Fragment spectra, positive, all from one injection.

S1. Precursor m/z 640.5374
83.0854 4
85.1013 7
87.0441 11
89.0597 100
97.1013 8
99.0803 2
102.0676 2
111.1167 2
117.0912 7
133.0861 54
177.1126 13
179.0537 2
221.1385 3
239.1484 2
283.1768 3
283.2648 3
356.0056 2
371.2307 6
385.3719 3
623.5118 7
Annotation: [M+NH4]+ of C34H70O9; a weak lead is CCCCCCCCCCCCCCCCCCOCCOCCOCCOCCOCCOCCOCCOCCO or something close to it. Observed at 13.0 min.
Chance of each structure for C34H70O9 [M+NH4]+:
- CCCCCCCCCCCCCCCCCCOCCOCCOCCOCCOCCOCCOCCOCCO 0.62
- other 0.38
Peak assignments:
- 85.1013 = C6H13+
- 87.0441 = C4H7O2+
- 97.1013 = C7H13+
- 117.0912 = C6H13O2+
- 623.5118 = C34H71O9+

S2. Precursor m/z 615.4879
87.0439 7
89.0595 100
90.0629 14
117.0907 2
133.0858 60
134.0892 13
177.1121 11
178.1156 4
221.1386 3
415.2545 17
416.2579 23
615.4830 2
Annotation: Best ion formula, uncertain: C31H68NO10+. What was isolated is the M+1 isotope of that ion. Observed at 13.8 min.

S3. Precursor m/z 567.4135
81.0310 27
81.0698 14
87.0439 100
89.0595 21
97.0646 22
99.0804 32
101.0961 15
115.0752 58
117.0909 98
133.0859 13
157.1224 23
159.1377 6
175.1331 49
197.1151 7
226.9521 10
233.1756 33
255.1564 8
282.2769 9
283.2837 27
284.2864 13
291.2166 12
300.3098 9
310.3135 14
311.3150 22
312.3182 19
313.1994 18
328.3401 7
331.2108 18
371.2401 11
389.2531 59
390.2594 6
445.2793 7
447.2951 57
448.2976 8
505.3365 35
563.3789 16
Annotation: By mass alone: 157.1224 C9H17O2+, 117.0909 C6H13O2+, 115.0752 C6H11O2+, 101.0961 C6H13O+, 99.0804 C6H11O+, 97.0646 C6H9O+, 89.0595 C4H9O2+, 87.0439 C4H7O2+, 81.0698 C6H9+. Commonly read as 89.0595 (polyethylene glycol unit), though other structures fit. Observed at 13.5 min.

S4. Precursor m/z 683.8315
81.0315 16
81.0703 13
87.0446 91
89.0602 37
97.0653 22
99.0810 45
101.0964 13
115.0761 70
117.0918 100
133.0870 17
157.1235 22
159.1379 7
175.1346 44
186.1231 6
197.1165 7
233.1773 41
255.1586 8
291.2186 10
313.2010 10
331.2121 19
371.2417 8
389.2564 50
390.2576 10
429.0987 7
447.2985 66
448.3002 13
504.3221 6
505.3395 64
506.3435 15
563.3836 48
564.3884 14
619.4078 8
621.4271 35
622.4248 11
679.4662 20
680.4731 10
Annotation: By mass alone: 159.1379 C9H19O2+, 101.0964 C6H13O+, 99.0810 C6H11O+, 97.0653 C6H9O+, 89.0602 C4H9O2+, 87.0446 C4H7O2+, 81.0703 C6H9+. Commonly read as 89.0602 (polyethylene glycol unit), though other structures fit. Observed at 13.5 min.

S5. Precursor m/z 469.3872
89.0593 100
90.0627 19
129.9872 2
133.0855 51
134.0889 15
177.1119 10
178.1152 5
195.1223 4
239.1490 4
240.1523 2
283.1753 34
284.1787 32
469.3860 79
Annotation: Likely formula C26H54O5 ([M+Na]+, ion C26H54NaO5+). Another ion of the same compound would help confirm this. Observed at 13.0 min.

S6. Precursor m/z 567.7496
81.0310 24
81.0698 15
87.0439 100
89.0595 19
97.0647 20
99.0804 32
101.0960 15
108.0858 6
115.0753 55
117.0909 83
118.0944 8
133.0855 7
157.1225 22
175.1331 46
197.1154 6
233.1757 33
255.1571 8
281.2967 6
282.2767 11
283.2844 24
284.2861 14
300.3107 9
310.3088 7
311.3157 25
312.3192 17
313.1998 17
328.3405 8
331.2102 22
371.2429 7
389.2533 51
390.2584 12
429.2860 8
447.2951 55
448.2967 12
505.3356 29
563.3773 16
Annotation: By mass alone: 157.1225 C9H17O2+, 117.0909 C6H13O2+, 115.0753 C6H11O2+, 101.0960 C6H13O+, 99.0804 C6H11O+, 97.0647 C6H9O+, 89.0595 C4H9O2+, 87.0439 C4H7O2+, 81.0698 C6H9+. Commonly read as 89.0595 (polyethylene glycol unit), though other structures fit. Observed at 13.6 min.

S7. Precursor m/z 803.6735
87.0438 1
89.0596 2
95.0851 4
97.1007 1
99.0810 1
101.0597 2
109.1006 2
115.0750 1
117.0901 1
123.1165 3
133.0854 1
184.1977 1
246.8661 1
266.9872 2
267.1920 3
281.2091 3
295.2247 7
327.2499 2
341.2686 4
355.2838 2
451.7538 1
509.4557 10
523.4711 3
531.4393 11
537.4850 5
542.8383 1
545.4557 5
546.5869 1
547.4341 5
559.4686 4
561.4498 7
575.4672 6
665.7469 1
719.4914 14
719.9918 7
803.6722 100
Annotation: By mass alone: 123.1165 C9H15+, 109.1006 C8H13+, 101.0597 C5H9O2+, 99.0810 C6H11O+, 97.1007 C7H13+, 95.0851 C7H11+, 89.0596 C4H9O2+, 87.0438 C4H7O2+. Observed at 13.3 min.

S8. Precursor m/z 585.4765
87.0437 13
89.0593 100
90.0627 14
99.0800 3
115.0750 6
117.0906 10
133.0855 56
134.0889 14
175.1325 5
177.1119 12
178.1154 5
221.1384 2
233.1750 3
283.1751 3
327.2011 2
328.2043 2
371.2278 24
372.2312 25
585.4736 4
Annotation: [M+NH4]+ of C30H62O9; a weak lead is CCCCCCCCCCCCCCOCCOCCOCCOCCOCCOCCOCCOCCO or something close to it. What was isolated is the M+1 isotope of that ion. Observed at 13.9 min.

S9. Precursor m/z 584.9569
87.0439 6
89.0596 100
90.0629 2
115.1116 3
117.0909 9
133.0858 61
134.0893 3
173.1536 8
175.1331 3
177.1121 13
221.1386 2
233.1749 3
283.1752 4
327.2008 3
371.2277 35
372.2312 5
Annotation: By mass alone: 173.1536 C10H21O2+, 117.0909 C6H13O2+, 89.0596 C4H9O2+, 87.0439 C4H7O2+. Commonly read as 89.0596 (polyethylene glycol unit), though other structures fit. Observed at 13.4 min.

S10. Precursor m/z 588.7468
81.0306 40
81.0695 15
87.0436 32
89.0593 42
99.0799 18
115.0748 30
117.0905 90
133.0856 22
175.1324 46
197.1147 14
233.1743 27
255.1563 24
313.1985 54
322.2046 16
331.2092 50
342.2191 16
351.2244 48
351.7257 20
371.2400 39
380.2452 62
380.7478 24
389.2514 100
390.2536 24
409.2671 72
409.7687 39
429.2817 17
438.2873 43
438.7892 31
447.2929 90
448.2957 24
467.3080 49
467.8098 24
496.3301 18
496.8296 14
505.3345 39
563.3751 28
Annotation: By mass alone: 89.0593 C4H9O2+, 87.0436 C4H7O2+, 81.0695 C6H9+. Commonly read as 89.0593 (polyethylene glycol unit), though other structures fit. Observed at 14.0 min.

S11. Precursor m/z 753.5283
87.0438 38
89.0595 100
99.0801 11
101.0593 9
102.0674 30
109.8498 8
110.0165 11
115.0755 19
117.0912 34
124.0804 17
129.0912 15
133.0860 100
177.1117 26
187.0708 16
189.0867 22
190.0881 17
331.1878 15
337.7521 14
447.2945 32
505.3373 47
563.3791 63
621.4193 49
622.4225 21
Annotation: By mass alone: 129.0912 C7H13O2+, 117.0912 C6H13O2+, 115.0755 C6H11O2+, 89.0595 C4H9O2+, 87.0438 C4H7O2+. Commonly read as 89.0595 (polyethylene glycol unit), though other structures fit. Observed at 12.9 min.

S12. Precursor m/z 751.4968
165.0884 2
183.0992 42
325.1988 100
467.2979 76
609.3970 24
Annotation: Ranked ion formulas (unconfirmed): C40H72NaO11+ 0.21. Observed at 13.4 min.

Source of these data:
Organism or sample type: Burkholderia
Mass spectrometer: Orbitrap ID-X
Preparation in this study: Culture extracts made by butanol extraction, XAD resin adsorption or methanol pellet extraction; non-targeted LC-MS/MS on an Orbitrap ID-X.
Method: Orbitrap ID-X LC-MS/MS
Medium: M20
Extract: XAD resin
Data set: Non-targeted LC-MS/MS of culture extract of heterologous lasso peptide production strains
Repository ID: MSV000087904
